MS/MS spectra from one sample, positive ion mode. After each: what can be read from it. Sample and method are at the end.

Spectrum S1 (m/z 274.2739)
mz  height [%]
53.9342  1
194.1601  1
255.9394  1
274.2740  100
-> Tentative composition C16H36NO2+.

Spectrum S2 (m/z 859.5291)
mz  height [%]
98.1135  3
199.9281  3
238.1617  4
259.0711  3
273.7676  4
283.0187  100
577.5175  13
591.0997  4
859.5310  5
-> Likely formula C43H81O13P ([M+Na]+, ion C43H81NaO13P+). This scan alone may not settle the call.
Peak assignments: 283.0187: C6H13NaO9P+; 859.5310: precursor

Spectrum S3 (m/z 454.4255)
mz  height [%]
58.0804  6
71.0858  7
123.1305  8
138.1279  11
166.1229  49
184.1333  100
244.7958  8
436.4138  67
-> [M+H]+ of C28H55NO3; a weak lead is 10-(octadecylamino)-10-oxodecanoic acid, CCCCCCCCCCCCCCCCCCNC(=O)CCCCCCCCC(=O)O or something close to it. Class: Fatty Acyls.
Ranked candidates for C28H55NO3 [M+H]+: 10-(octadecylamino)-10-oxodecanoic acid, CCCCCCCCCCCCCCCCCCNC(=O)CCCCCCCCC(=O)O (0.69); not listed (0.31)
Peak assignments: 71.0858: C5H11+; 138.1279: C9H16N+; 166.1229: C10H16NO+; 184.1333: C10H18NO2+; 436.4138: C28H54NO2+

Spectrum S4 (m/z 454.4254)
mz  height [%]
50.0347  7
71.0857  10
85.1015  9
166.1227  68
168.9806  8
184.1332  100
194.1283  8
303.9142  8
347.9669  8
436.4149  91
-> [M+H]+ of C28H55NO3; a weak lead is 10-(octadecylamino)-10-oxodecanoic acid, CCCCCCCCCCCCCCCCCCNC(=O)CCCCCCCCC(=O)O or something close to it. Class: Fatty Acyls.
Ranked candidates for C28H55NO3 [M+H]+: 10-(octadecylamino)-10-oxodecanoic acid, CCCCCCCCCCCCCCCCCCNC(=O)CCCCCCCCC(=O)O (0.68); not listed (0.32)
Peak assignments: 71.0857: C5H11+; 85.1015: C6H13+; 166.1227: C10H16NO+; 184.1332: C10H18NO2+; 436.4149: C28H54NO2+

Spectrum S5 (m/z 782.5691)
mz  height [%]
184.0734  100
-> Probably PC 36:4, C44H80NO8P, as [M+H]+.
Peak assignments: 184.0734: C5H15NO4P+

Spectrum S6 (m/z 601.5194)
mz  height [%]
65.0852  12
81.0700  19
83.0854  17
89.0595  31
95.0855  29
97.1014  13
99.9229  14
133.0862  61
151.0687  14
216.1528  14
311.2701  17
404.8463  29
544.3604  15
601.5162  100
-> Likely formula C39H70O5 ([M+H-H2O]+, ion C39H69O4+). Class: Glycerolipids. This scan alone may not settle the call.
Peak assignments: 81.0700: C6H9+; 83.0854: C6H11+; 95.0855: C7H11+; 97.1014: C7H13+; 601.5162: precursor

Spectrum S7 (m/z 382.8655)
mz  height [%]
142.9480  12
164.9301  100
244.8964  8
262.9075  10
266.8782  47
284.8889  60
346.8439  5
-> Reads as inorganic or metal-containing ion.

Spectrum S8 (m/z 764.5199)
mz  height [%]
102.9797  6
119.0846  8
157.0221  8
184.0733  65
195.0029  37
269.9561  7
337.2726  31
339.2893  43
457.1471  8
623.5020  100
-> Composition C43H75NO8P+; not identified further. Class: Glycerophospholipids.
Peak assignments: 119.0846: C9H11+; 184.0733: C5H15NO4P+; 337.2726: C21H37O3+; 339.2893: C21H39O3+

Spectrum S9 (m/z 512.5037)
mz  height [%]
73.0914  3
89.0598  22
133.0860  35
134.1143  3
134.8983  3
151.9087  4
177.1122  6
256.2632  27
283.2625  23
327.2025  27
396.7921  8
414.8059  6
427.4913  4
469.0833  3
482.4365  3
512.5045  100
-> Small ions: 133.0860 C6H13O3+, 89.0598 C4H9O2+. Possible markers: 133.0860 (polyethylene glycol unit), 89.0598 (polyethylene glycol unit).

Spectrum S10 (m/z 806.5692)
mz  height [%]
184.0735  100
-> Likely formula C46H80NO8P ([M+H]+, ion C46H81NO8P+). Class: Glycerophospholipids.
Peak assignments: 184.0735: C5H15NO4P+

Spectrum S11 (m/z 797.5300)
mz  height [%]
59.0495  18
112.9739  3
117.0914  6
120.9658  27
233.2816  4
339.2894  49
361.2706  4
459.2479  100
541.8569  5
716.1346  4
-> Tentative composition C42H79NaO10P+.
Peak assignments: 59.0495: C3H7O+; 117.0914: C6H13O2+; 339.2894: C21H39O3+; 361.2706: C21H38NaO3+; 459.2479: C21H41NaO7P+

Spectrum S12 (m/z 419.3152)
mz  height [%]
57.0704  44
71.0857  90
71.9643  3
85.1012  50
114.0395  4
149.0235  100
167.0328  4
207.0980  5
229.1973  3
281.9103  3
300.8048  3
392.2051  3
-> Formula candidates: C26H43O4+ (66% of fragment height). If right, neutral C26H42O4, [M+H]+. If C26H43O4+: fragment formulas: 149.0235 C8H5O3+, 85.1012 C6H13+, 71.0857 C5H11+, 57.0704 C4H9+. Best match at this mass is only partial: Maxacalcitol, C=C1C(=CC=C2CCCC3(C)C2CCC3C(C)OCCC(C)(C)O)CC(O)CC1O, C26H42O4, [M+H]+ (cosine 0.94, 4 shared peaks).

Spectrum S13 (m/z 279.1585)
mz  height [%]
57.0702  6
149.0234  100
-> [M+H]+ of C16H22O4; a weak lead is Dibutyl phthalate, CCCCOC(=O)c1ccccc1C(=O)OCCCC or something close to it. Class: Benzene and substituted derivatives.
Ranked candidates for C16H22O4 [M+H]+: Dibutyl phthalate, CCCCOC(=O)c1ccccc1C(=O)OCCCC (0.52); Diisobutyl phthalate, CC(C)COC(=O)c1ccccc1C(=O)OCC(C)C (0.15); not listed (0.33)
Peak assignments: 57.0702: C4H9+; 149.0234: C8H5O3+

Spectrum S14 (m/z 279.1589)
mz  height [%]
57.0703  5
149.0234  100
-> Likely formula C16H22O4 ([M+H]+, ion C16H23O4+). Class: Benzene and substituted derivatives.
Ranked candidates for C16H22O4 [M+H]+: Dibutyl phthalate, CCCCOC(=O)c1ccccc1C(=O)OCCCC (0.30); Diisobutyl phthalate, CC(C)COC(=O)c1ccccc1C(=O)OCC(C)C (0.09); Octyl hydrogen phthalate, CCCCCCCCOC(=O)c1ccccc1C(=O)O (0.08); not listed (0.53)
Peak assignments: 57.0703: C4H9+; 149.0234: C8H5O3+

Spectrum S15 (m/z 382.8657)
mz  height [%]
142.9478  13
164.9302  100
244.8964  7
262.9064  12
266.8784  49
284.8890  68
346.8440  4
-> Reads as inorganic or metal-containing ion.

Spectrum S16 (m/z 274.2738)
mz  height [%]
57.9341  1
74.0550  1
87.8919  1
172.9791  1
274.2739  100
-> Tentative composition C16H36NO2+.

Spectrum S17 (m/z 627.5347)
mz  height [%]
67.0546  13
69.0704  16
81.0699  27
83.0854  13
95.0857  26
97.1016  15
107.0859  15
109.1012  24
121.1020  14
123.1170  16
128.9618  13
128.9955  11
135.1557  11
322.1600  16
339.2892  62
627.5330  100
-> Tentative composition C41H71O4+.
Peak assignments: 67.0546: C5H7+; 69.0704: C5H9+; 81.0699: C6H9+; 83.0854: C6H11+; 95.0857: C7H11+; 97.1016: C7H13+; 107.0859: C8H11+; 109.1012: C8H13+; 121.1020: C9H13+; 123.1170: C9H15+; 339.2892: C21H39O3+; 627.5330: precursor

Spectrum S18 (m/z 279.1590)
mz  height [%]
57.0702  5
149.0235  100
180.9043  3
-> [M+H]+ of C16H22O4; best candidate, uncertain: MEHP, CCCCC(CC)COC(=O)c1ccccc1C(=O)O. Class: Benzene and substituted derivatives.
Ranked candidates for C16H22O4 [M+H]+: MEHP, CCCCC(CC)COC(=O)c1ccccc1C(=O)O (0.65); Octyl hydrogen phthalate, CCCCCCCCOC(=O)c1ccccc1C(=O)O (0.04); not listed (0.31)
Peak assignments: 57.0702: C4H9+; 149.0235: C8H5O3+

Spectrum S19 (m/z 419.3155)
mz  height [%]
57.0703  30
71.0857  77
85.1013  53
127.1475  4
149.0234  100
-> Formula candidates: C26H43O4+ (84% of fragment height). If right, neutral C26H42O4, [M+H]+. If C26H43O4+: fragments: 149.0234 C8H5O3+, 127.1475 C9H19+, 85.1013 C6H13+, 71.0857 C5H11+, 57.0703 C4H9+. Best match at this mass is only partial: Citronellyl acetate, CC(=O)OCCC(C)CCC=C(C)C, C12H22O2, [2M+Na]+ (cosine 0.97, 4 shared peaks).

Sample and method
Sample origin: Homo sapiens
MS platform: Thermo Q Exactive Orbitrap
Extract: butanol-methanol (1:1)
Strain: LNCaP AI
Material: LNCaP AI cells
Method: positive polarity, reversed-phase C18
Run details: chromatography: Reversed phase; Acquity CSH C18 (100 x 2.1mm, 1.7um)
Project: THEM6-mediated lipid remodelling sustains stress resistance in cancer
